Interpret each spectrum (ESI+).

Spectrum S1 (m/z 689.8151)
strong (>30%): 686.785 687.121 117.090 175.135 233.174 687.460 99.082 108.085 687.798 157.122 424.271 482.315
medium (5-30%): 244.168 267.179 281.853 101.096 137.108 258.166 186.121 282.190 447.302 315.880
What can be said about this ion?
Fragments with one fitting formula: 157.122 C9H17O2+, 137.108 C8H13N2+, 101.096 C6H13O+. Elutes at 9.4 min.

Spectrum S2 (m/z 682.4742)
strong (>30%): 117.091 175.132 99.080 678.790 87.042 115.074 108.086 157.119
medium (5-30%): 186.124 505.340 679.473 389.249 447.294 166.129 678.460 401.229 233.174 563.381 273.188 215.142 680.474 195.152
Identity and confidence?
Fragments with one fitting formula: 117.091 C6H13O2+. Elutes at 9.4 min.

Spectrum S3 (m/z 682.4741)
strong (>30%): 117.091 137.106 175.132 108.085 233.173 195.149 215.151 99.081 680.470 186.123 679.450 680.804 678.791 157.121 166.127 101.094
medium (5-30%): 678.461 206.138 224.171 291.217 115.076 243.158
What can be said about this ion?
Fragments with one fitting formula: 117.091 C6H13O2+, 115.076 C6H11O2+, 99.081 C6H11O+. Elutes at 9.4 min.

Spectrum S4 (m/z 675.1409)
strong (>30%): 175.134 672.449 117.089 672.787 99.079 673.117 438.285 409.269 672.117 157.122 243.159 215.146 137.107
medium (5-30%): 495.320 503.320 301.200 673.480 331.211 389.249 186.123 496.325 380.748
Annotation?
Fragments with one fitting formula: 137.107 C8H13N2+. Elutes at 9.4 min.

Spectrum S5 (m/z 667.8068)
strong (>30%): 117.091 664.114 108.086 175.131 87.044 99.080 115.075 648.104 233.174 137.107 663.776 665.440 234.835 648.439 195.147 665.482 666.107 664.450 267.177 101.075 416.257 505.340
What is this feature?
Fragments with one fitting formula: 137.107 C8H13N2+, 117.091 C6H13O2+, 87.044 C4H7O2+. Elutes at 9.4 min.

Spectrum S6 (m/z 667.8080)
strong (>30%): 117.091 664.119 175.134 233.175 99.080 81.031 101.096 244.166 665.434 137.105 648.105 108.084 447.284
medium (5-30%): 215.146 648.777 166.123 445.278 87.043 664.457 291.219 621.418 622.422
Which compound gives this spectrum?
Fragments with one fitting formula: 166.123 C10H16NO+, 117.091 C6H13O2+, 101.096 C6H13O+, 99.080 C6H11O+. Elutes at 9.4 min.

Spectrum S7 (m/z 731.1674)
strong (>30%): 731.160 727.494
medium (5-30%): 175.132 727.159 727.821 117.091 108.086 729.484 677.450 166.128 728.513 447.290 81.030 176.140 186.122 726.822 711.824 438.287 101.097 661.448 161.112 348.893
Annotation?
Fragments with one fitting formula: 117.091 C6H13O2+, 101.097 C6H13O+. Elutes at 9.4 min.

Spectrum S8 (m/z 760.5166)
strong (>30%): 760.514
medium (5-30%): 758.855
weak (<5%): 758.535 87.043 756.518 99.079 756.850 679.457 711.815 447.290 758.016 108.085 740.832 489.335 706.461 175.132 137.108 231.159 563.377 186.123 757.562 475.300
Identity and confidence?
Fragments with one fitting formula: 137.108 C8H13N2+, 87.043 C4H7O2+. Elutes at 9.4 min.

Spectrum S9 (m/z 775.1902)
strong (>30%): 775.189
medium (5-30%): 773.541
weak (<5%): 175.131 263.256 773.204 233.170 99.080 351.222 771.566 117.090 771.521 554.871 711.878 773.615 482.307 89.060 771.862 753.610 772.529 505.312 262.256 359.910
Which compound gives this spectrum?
Fragments with one fitting formula: 99.080 C6H11O+, 89.060 C4H9O2+. Elutes at 9.4 min.

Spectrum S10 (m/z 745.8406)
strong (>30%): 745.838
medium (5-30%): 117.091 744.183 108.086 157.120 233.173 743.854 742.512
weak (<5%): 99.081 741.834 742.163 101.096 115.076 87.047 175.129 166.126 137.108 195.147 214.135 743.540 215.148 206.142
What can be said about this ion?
Fragments with one fitting formula: 117.091 C6H13O2+, 115.076 C6H11O2+. Elutes at 9.4 min.

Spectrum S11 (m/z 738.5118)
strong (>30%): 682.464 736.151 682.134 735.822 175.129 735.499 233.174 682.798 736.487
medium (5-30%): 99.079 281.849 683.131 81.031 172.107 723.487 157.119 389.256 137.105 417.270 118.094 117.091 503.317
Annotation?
Fragments with one fitting formula: 117.091 C6H13O2+. Elutes at 9.4 min.

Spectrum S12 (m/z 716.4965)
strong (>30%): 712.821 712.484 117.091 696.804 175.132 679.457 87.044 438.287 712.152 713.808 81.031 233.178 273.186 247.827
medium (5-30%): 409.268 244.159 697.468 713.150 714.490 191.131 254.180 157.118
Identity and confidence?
Fragments with one fitting formula: 117.091 C6H13O2+, 87.044 C4H7O2+. Elutes at 9.5 min.

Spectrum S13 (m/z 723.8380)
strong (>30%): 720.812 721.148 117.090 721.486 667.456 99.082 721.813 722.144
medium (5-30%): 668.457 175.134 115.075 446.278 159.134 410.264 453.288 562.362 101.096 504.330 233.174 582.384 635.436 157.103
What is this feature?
Fragments with one fitting formula: 115.075 C6H11O2+, 101.096 C6H13O+. Elutes at 9.5 min.

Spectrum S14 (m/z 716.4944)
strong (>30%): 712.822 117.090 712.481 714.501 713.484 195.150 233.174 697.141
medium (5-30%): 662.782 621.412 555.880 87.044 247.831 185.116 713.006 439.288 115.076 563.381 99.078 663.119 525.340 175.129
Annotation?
Fragments with one fitting formula: 115.076 C6H11O2+, 87.044 C4H7O2+. Elutes at 9.5 min.

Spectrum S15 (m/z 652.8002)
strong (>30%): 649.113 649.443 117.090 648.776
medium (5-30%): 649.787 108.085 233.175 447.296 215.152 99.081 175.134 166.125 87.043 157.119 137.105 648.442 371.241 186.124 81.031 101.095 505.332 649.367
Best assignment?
Fragments with one fitting formula: 99.081 C6H11O+, 87.043 C4H7O2+. Elutes at 9.5 min.

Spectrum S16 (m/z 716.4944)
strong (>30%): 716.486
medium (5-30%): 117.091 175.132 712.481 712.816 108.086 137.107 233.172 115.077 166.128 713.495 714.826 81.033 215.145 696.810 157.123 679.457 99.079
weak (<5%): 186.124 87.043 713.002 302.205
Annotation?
Fragments with one fitting formula: 137.107 C8H13N2+, 117.091 C6H13O2+. Elutes at 9.5 min.

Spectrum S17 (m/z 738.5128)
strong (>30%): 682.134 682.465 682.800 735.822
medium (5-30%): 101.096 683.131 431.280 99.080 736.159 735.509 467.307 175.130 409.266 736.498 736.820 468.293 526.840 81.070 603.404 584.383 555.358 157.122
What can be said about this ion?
Fragments with one fitting formula: 157.122 C9H17O2+, 81.070 C6H9+. Elutes at 9.5 min.

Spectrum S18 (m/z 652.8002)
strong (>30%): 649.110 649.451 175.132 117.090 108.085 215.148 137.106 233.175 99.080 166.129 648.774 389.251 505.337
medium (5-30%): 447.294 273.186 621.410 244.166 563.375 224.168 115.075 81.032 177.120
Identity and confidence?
Fragments with one fitting formula: 115.075 C6H11O2+, 99.080 C6H11O+. Elutes at 9.5 min.

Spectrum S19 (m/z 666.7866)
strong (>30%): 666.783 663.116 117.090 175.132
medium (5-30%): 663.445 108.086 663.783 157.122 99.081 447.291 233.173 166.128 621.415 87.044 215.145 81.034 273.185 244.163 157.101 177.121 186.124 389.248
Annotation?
Fragments with one fitting formula: 157.122 C9H17O2+, 157.101 C12H13+, 87.044 C4H7O2+, 81.034 C5H5O+. Elutes at 9.5 min.

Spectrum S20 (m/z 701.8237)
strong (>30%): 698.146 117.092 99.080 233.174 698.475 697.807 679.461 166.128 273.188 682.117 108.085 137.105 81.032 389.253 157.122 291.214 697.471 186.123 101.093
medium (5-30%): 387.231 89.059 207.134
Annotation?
Fragments with one fitting formula: 157.122 C9H17O2+, 117.092 C6H13O2+, 99.080 C6H11O+. Elutes at 9.5 min.

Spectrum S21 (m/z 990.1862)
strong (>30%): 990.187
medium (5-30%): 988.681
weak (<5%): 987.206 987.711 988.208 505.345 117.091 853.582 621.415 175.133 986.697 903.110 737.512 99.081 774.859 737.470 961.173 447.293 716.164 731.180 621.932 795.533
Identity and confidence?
Fragments with one fitting formula: 117.091 C6H13O2+, 99.081 C6H11O+. Elutes at 9.5 min.

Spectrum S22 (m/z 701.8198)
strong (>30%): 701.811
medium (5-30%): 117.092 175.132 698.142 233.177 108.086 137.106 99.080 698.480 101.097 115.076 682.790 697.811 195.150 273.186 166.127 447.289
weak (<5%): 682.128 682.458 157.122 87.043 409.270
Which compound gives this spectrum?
Fragments with one fitting formula: 157.122 C9H17O2+, 115.076 C6H11O2+, 101.097 C6H13O+, 99.080 C6H11O+. Elutes at 9.6 min.
